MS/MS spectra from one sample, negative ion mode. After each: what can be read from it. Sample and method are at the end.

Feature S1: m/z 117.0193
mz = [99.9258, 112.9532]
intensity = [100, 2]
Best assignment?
Ion formula probably C4H5O4-. Another ion of the same compound would help confirm this. The spectrum may be mixed. Retention time: 10.7 min. Collision energy 40.

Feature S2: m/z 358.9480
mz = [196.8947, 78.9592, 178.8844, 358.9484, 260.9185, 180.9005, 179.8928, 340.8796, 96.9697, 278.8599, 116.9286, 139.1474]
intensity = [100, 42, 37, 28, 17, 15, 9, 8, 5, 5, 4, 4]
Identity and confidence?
Reads as inorganic or metal-containing ion. Estimated probability 0.80. Retention time: 10.7 min. Collision energy 40.

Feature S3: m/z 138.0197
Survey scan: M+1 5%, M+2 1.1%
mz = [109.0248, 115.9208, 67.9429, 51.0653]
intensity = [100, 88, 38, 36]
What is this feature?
Ion formula probably C6H4NO3-. Much of the strong signal is not assigned to this ion. Retention time: 10.7 min. Collision energy 40.

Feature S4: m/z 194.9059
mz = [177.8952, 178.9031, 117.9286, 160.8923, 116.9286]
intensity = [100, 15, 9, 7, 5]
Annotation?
Reads as inorganic or metal-containing ion. Estimated probability 0.80. Retention time: 10.7 min. Collision energy 40.

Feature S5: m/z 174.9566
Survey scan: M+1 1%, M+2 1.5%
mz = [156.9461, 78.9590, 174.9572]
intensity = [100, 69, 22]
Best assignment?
Likely Medronic acid, O=P(O)(O)CP(=O)(O)O (CH6O6P2, [M-H]-). Likely class: Organic phosphonic acids and derivatives. Estimated probability 0.81. Retention time: 10.7 min. Collision energy 40.
Peak formulas, by exact mass: 78.9590: O3P- metaphosphate; 156.9461: CH3O5P2- (loss of H2O); 174.9572: CH5O6P2- precursor
Possible structures for CH6O6P2 [M-H]- (probability): Medronic acid, O=P(O)(O)CP(=O)(O)O: 81%; not listed: 19%

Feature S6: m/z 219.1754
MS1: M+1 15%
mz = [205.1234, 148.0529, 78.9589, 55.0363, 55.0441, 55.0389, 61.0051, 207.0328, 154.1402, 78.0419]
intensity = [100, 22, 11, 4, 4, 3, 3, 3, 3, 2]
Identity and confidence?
Ion formula probably C15H23O-. Much of the strong signal is not assigned to this ion. Retention time: 10.7 min. Collision energy 40.

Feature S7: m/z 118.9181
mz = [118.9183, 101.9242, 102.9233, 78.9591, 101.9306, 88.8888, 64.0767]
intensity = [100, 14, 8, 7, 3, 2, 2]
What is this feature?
Reads as inorganic or metal-containing ion. Estimated probability 0.80. The spectrum may be mixed. Retention time: 10.7 min. Collision energy 40.

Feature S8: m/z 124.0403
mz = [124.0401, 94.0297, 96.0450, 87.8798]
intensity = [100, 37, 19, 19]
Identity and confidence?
C6H6NO2-; most likely C6H7NO2 as [M-H]-. No structure assigned. Estimated probability 0.87. The spectrum may be mixed. Retention time: 10.7 min. Collision energy 40.
Peak formulas, by exact mass: 94.0297: C5H4NO- (loss of CH2O); 96.0450: C5H6NO- (loss of CO); 124.0401: C6H6NO2- precursor

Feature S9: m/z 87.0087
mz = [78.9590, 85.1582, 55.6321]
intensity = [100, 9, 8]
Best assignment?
Composition C3H3O3-; not identified further. Another ion of the same compound would help confirm this. The spectrum may be mixed. Retention time: 10.7 min. Collision energy 40.

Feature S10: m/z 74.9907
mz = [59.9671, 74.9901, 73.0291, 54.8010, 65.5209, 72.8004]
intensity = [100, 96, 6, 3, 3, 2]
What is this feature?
C2H3OS-; most likely C2H4OS as [M-H]-. No structure assigned. Estimated probability 0.88. The spectrum may be mixed. Retention time: 10.7 min. Collision energy 40.
Possible structures for C2H4OS [M-H]- (probability): Thioacetic acid, CC(=O)S: 43%; not listed: 57%

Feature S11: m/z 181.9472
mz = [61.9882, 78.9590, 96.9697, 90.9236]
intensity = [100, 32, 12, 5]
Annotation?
Reads as inorganic or metal-containing ion. Estimated probability 0.80. Retention time: 10.7 min. Collision energy 40.

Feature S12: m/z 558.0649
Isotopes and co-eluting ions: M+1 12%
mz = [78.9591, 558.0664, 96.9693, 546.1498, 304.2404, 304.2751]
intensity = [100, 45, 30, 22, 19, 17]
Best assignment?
C15H22N5O14P2-; most likely C15H23N5O14P2 as [M-H]-. No structure assigned. Estimated probability 0.82. Retention time: 10.7 min. Collision energy 40.
Peak formulas, by exact mass: 78.9591: O3P-; 96.9693: H2O4P-; 558.0664: C15H22N5O14P2- precursor
Possible structures for C15H23N5O14P2 [M-H]- (probability): Adenosine 5'-diphosphoribose, Nc1ncnc2c1ncn2C1OC(COP(=O)(O)OP(=O)(O)OCC2OC(O)C(O)C2O)C(O)C1O: 29%; 1-(5-phospho-ribosyl)-5'-AMP, N=c1c2ncn(C3OC(COP(=O)(O)O)C(O)C3O)c2ncn1C1OC(COP(=O)(O)O)C(O)C1O: 6%; Nc1ncnc2c1ncn2C1OC(COP(=O)(OC2OC(CO)C(O)C2O)OP(=O)(O)O)C(O)C1O: 4%; Nc1ncnc2c1ncn2C1OC(COP(=O)(O)OP(=O)(O)OC(C=O)C(O)C(O)CO)C(O)C1O: 4%; not listed: 57%

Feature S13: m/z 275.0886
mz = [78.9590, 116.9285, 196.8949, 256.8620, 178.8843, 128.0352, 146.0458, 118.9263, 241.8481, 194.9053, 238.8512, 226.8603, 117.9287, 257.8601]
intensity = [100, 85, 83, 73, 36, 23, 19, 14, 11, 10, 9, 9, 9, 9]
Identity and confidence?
No annotation. The spectrum may be mixed. Retention time: 10.7 min. Collision energy 40.

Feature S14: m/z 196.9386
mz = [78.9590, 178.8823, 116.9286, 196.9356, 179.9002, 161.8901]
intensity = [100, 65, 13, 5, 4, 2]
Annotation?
Likely Medronic acid, O=P(O)(O)CP(=O)(O)O (CH6O6P2, [M+Na-2H]-). Likely class: Organic phosphonic acids and derivatives. Another ion of the same compound would help confirm this. Estimated probability 0.73. The spectrum may be mixed. Retention time: 10.7 min. Collision energy 40.
Peak formulas, by exact mass: 78.9590: O3P- metaphosphate

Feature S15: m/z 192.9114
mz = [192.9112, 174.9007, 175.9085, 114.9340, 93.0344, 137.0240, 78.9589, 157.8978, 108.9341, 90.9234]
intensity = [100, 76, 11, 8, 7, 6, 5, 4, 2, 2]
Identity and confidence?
Reads as inorganic or metal-containing ion. Estimated probability 0.80. Retention time: 10.7 min. Collision energy 40.

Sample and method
Acquired on: Thermo Q Exactive HF-X Orbitrap
Method: negative ion data-dependent MS/MS
Run type: pooled QC
Run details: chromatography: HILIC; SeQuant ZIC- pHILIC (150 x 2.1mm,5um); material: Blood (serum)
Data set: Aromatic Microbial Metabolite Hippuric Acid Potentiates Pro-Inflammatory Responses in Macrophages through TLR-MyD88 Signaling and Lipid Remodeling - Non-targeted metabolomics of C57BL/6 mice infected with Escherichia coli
